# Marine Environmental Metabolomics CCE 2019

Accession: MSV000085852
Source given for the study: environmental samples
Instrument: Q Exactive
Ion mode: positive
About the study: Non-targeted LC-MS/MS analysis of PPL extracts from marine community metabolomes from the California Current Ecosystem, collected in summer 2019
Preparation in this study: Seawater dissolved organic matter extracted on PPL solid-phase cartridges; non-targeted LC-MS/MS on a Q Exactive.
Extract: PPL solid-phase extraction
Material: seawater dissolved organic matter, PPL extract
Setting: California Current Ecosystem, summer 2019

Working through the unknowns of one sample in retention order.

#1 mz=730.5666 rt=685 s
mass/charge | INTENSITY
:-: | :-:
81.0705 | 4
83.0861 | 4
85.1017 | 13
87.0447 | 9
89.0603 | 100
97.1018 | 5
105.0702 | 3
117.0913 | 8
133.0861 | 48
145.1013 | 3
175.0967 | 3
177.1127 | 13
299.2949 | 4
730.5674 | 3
[M+NH4]+ of C37H76O12; a weak lead is CCCCCCCCCCCCCCCOCCOCCOCCOCCOCCOCCOCCOCCOCCOCCOCCO or something close to it. Estimated probability 0.52.
Assigned peaks: 730.5674: C37H80NO12+ (precursor); 177.1127: C8H17O4+; 133.0861: C6H13O3+; 117.0913: C6H13O2+; 97.1018: C7H13+; 89.0603: C4H9O2+; 87.0447: C4H7O2+; 85.1017: C6H13+; 81.0705: C6H9+
Possible structures for C37H76O12 [M+NH4]+ (probability): CCCCCCCCCCCCCCCOCCOCCOCCOCCOCCOCCOCCOCCOCCOCCOCCO: 0.41; not listed: 0.59

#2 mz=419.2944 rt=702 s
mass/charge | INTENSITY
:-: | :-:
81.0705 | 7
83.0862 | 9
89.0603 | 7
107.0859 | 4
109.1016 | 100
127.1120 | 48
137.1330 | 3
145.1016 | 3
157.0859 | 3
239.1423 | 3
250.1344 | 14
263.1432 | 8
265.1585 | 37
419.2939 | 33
Tentative composition C29H39O2+. Another ion of the same compound would help confirm this. Estimated probability 0.89.
Assigned peaks: 419.2939: C29H39O2+ (precursor); 265.1585: C19H21O+ (loss of C10H18O); 263.1432: C19H19O+ (loss of C10H20O); 127.1120: C8H15O+; 109.1016: C8H13+; 83.0862: C6H11+; 81.0705: C6H9+

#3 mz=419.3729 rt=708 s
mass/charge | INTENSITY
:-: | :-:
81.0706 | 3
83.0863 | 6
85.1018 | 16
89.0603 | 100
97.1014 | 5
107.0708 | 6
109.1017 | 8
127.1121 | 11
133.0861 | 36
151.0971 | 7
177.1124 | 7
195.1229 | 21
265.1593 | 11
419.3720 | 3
Likely 2-[2-[2-(2-hexadecoxyethoxy)ethoxy]ethoxy]ethanol, CCCCCCCCCCCCCCCCOCCOCCOCCOCCO or a close isomer (C24H50O5, [M+H]+). Estimated probability 0.75.
Assigned peaks: 419.3720: C24H51O5+ (precursor); 195.1229: C8H19O5+; 151.0971: C6H15O4+; 127.1121: C8H15O+; 109.1017: C8H13+; 107.0708: C4H11O3+; 97.1014: C7H13+; 85.1018: C6H13+; 83.0863: C6H11+
Possible structures for C24H50O5 [M+H]+ (probability): 2-[2-[2-(2-hexadecoxyethoxy)ethoxy]ethoxy]ethanol, CCCCCCCCCCCCCCCCOCCOCCOCCOCCO: 0.75; not listed: 0.25

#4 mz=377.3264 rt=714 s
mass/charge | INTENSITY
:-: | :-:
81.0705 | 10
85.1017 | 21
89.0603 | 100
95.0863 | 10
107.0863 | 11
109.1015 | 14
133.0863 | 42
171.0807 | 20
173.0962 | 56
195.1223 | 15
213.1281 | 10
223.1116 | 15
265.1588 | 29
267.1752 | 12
Tentative composition C21H45O5+. Estimated probability 0.57.
Assigned peaks: 195.1223: C8H19O5+ (loss of C13H26); 109.1015: C8H13+; 107.0863: C8H11+; 95.0863: C7H11+; 85.1017: C6H13+; 81.0705: C6H9+
Possible structures for C21H44O5 [M+H]+ (probability): 2-[2-[2-(2-tridecoxyethoxy)ethoxy]ethoxy]ethanol, CCCCCCCCCCCCCOCCOCCOCCOCCO: 0.37; 2-[2-[2-[2-(11-methyldodecoxy)ethoxy]ethoxy]ethoxy]ethanol, CC(C)CCCCCCCCCCOCCOCCOCCOCCO: 0.04; not listed: 0.59

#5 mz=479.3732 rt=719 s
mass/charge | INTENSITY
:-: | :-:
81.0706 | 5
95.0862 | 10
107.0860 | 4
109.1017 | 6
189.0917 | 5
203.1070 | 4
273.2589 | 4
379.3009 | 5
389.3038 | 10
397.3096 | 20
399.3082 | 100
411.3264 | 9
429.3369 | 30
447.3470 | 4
Tentative composition C29H51O5+.

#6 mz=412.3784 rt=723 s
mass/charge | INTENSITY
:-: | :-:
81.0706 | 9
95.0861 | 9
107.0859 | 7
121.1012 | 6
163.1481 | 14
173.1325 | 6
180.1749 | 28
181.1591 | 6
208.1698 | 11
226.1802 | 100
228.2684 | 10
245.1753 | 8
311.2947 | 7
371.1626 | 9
Likely formula C25H49NO3 ([M+H]+, ion C25H50NO3+). Estimated probability 0.91.
Assigned peaks: 311.2947: C20H39O2+ (loss of C5H11NO); 228.2684: C15H34N+ (loss of C10H16O3); 226.1802: C13H24NO2+ (loss of C12H26O); 208.1698: C13H22NO+; 181.1591: C12H21O+; 180.1749: C12H22N+; 173.1325: C13H17+; 163.1481: C12H19+; 121.1012: C9H13+; 107.0859: C8H11+; 95.0861: C7H11+; 81.0706: C6H9+
Possible structures for C25H49NO3 [M+H]+ (probability): CCCCCCCCCCCCOC(=O)CCCCCCCCCCCC(N)=O (in silico): 0.09; CCCCCCCCCCCCNC(=O)CCCCCCCCCCCC(=O)O (in silico): 0.07; not listed: 0.84

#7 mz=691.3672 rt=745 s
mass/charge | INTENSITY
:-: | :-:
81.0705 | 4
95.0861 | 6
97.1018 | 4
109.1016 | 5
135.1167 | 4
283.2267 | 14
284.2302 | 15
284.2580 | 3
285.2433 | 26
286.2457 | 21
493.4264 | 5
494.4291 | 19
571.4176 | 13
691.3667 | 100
By mass alone: 135.1167 C10H15+, 109.1016 C8H13+, 97.1018 C7H13+, 95.0861 C7H11+, 81.0705 C6H9+. No confident formula. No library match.
